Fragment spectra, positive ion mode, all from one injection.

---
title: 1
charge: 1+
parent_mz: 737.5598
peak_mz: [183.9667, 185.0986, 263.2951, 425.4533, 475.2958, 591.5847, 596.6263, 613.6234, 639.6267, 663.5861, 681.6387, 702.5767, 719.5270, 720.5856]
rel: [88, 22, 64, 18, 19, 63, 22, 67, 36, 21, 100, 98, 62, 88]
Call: Best ion formula, uncertain: C42H78N2O6P+. A better scan would help confirm this. Much of the strong signal is not assigned to this ion. Observed at 58.8 min.

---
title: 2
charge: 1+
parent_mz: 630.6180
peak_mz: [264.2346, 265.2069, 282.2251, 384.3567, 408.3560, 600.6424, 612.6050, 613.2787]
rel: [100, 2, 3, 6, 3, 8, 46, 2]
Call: Best ion formula, uncertain: C42H80NO2+. A better scan would help confirm this. Observed at 57.2 min.

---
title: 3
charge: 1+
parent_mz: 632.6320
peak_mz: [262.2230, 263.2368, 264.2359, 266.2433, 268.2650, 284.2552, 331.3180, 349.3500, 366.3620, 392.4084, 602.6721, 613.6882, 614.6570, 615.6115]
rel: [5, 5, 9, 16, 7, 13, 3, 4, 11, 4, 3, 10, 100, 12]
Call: Likely inorganic or metal-containing ion. A better scan would help confirm this. Observed at 58.5 min.

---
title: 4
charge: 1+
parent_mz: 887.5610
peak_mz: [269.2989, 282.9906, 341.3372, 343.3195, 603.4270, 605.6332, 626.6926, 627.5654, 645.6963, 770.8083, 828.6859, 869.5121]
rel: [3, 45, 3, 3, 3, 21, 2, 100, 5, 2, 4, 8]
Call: Probably PI 38:4, C47H83O13P, as [M+H]+. A better scan would help confirm this. Observed at 57.8 min.

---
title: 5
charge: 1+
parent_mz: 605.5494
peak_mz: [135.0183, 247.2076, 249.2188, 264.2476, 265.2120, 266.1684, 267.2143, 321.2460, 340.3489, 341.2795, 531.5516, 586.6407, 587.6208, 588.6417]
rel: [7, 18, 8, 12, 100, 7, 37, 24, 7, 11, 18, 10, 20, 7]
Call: The ion is C39H73O4+. A better scan would help confirm this. Observed at 59.0 min.

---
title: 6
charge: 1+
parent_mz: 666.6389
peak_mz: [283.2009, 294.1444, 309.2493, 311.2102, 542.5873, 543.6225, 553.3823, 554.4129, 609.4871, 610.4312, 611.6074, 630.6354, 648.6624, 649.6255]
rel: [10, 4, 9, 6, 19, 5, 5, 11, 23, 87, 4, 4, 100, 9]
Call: Best ion formula, uncertain: C42H84NO4+. Much of the strong signal is not assigned to this ion. Observed at 59.3 min.

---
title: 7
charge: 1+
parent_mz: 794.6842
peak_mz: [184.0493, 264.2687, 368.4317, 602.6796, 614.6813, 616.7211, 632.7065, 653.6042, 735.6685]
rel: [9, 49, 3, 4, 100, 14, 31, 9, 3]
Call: Best ion formula, uncertain: C48H92NO7+. Observed at 58.1 min.

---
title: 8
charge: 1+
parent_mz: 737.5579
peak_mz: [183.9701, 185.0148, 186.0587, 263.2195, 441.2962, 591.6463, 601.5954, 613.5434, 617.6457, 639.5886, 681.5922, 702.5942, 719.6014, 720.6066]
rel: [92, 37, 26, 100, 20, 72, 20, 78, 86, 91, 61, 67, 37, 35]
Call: Best ion formula, uncertain: C42H78N2O6P+. A better scan would help confirm this. Observed at 57.1 min.

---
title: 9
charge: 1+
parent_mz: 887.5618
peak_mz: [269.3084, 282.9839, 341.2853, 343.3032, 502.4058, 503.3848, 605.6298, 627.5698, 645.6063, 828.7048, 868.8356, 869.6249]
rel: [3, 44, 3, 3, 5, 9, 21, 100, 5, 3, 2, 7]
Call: Likely formula C45H85O13P ([M+Na]+, ion C45H85NaO13P+). Likely class: Glycerophospholipids. A better scan would help confirm this. Observed at 58.9 min.

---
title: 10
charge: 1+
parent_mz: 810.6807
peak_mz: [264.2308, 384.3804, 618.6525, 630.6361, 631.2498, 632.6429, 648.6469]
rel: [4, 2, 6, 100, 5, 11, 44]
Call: The ion is C48H92NO8+. A better scan would help confirm this. Observed at 57.5 min.

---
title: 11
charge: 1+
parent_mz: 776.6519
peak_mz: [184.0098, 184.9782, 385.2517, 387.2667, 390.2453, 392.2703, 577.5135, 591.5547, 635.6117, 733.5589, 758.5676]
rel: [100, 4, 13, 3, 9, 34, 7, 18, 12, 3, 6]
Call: Best ion formula, uncertain: C44H91NO7P+. A better scan would help confirm this. Much of the strong signal is not assigned to this ion. Observed at 59.4 min.

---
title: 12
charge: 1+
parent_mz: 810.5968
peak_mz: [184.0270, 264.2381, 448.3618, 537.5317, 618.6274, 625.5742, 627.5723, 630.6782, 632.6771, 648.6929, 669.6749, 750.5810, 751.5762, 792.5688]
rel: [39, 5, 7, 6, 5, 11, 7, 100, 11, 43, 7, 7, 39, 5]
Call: Best ion formula, uncertain: C46H85NO8P+. Much of the strong signal is not assigned to this ion. Observed at 59.1 min.

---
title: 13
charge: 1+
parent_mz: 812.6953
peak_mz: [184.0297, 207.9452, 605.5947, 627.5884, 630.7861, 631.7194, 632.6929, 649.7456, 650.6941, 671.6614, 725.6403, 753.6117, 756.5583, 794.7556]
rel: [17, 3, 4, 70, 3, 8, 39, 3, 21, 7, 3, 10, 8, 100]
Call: Best ion formula, uncertain: C48H94NO8+. Observed at 58.1 min.

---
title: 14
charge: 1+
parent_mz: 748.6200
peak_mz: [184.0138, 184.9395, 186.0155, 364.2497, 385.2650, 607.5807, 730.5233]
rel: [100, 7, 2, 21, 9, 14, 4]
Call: Best ion formula, uncertain: C42H87NO7P+. A better scan would help confirm this. Observed at 57.0 min.
Peak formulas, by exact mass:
364.2497 C21H34NO4+

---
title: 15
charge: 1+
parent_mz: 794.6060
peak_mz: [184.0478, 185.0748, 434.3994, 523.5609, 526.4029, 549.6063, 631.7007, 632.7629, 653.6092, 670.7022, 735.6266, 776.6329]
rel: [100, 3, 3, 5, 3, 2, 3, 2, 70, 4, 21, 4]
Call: Best ion formula, uncertain: C46H85NO7P+. A better scan would help confirm this. Observed at 57.1 min.

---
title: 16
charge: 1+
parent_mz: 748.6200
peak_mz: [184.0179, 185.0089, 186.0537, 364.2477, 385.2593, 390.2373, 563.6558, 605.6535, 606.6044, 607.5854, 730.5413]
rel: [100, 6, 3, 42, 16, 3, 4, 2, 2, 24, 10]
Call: Best ion formula, uncertain: C42H87NO7P+. A better scan would help confirm this. Much of the strong signal is not assigned to this ion. Observed at 59.2 min.

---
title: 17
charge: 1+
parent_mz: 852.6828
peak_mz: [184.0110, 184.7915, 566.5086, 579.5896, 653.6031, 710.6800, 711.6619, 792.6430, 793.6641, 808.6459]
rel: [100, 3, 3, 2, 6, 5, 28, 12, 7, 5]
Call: Best ion formula, uncertain: C50H95NO7P+. A better scan would help confirm this. Observed at 57.6 min.

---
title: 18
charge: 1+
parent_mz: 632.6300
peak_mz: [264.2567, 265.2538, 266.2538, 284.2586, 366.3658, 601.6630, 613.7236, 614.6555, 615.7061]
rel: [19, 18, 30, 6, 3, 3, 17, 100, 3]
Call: Best ion formula, uncertain: C42H82NO2+. A better scan would help confirm this. Much of the strong signal is not assigned to this ion. Observed at 57.3 min.

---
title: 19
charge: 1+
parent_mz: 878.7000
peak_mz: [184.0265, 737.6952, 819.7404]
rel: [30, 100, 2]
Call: Best ion formula, uncertain: C52H97NO7P+. A better scan would help confirm this. Observed at 58.6 min.

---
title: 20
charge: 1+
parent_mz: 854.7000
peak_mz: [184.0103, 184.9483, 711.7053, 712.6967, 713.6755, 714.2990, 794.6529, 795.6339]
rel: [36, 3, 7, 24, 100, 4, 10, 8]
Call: Likely formula C50H96NO7P ([M+H]+, ion C50H97NO7P+). A better scan would help confirm this. Observed at 58.3 min.
Peak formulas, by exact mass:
794.6529 C48H91O6P+•
712.6967 C48H90NO2+ loss of C2H7O5P

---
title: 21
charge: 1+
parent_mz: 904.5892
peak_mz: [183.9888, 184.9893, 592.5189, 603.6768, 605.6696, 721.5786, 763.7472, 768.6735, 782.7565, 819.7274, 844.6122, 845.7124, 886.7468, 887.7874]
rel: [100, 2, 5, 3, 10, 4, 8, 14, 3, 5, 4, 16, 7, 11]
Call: Best ion formula, uncertain: C47H87NO13P+. A better scan would help confirm this. Observed at 58.3 min.

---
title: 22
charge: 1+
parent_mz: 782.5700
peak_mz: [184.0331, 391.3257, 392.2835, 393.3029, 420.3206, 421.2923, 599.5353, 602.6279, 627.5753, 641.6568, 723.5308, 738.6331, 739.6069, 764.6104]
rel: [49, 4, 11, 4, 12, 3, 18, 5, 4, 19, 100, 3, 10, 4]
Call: Tentatively the lipid PC 34:1 (C42H82NO8P, [M+Na]+). A better scan would help confirm this. Observed at 57.4 min.
Peak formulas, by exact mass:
599.5353 C38H72NaO3+ loss of C4H10NO5P

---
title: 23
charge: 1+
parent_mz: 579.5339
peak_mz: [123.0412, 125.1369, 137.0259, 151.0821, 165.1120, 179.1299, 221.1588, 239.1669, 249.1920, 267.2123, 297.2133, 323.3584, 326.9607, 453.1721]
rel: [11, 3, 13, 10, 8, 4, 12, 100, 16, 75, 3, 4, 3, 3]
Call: The ion is C37H71O4+. A better scan would help confirm this. Observed at 57.2 min.

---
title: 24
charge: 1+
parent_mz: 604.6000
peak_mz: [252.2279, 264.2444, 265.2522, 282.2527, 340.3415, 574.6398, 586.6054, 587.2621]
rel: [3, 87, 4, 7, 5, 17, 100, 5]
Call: The ion is C40H78NO2+. A better scan would help confirm this. Much of the strong signal is not assigned to this ion. Observed at 58.0 min.

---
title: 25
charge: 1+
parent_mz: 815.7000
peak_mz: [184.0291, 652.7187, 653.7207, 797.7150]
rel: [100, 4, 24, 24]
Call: Tentatively the lipid SM 42:1;O2 (C47H95N2O6P, [M+H]+). Observed at 59.1 min.
Peak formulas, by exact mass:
184.0291 C8H9O3P+•

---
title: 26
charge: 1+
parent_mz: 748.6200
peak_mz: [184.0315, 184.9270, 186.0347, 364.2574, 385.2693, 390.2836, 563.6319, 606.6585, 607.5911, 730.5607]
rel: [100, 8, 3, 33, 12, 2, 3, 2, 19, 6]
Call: Best ion formula, uncertain: C42H87NO7P+. A better scan would help confirm this. Observed at 58.1 min.

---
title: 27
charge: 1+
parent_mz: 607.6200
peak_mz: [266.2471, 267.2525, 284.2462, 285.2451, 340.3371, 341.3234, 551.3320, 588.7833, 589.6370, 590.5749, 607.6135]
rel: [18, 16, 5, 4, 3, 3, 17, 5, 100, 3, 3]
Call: Best ion formula, uncertain: C40H80NO2+. What was isolated is the M+1 isotope of that ion. Observed at 57.9 min.

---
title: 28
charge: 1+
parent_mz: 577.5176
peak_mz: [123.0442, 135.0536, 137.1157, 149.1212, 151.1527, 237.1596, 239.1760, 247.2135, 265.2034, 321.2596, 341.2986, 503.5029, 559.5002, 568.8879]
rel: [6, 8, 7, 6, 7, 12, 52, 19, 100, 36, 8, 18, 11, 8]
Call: The ion is C37H69O4+. A better scan would help confirm this. Much of the strong signal is not assigned to this ion. Observed at 58.4 min.

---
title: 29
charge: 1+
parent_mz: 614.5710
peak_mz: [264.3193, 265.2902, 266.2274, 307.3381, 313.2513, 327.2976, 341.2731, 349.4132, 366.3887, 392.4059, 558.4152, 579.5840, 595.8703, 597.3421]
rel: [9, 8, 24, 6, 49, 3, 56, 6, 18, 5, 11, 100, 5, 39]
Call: Best ion formula, uncertain: C37H76NO5+. A better scan would help confirm this. Observed at 57.2 min.

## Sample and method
Organism or sample type: Homo sapiens
Instrument: LTQ Orbitrap Velos
Preparation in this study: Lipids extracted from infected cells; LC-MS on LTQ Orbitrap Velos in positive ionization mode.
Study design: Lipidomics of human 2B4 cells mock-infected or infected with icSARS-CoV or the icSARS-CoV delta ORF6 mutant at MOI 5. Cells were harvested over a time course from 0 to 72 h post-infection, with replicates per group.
Time: 12 h post-infection
Material: cells
Treatment: icSARS-CoV delta ORF6 mutant infection
Dose: MOI 5
Method: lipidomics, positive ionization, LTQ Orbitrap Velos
Strain: 2B4
Data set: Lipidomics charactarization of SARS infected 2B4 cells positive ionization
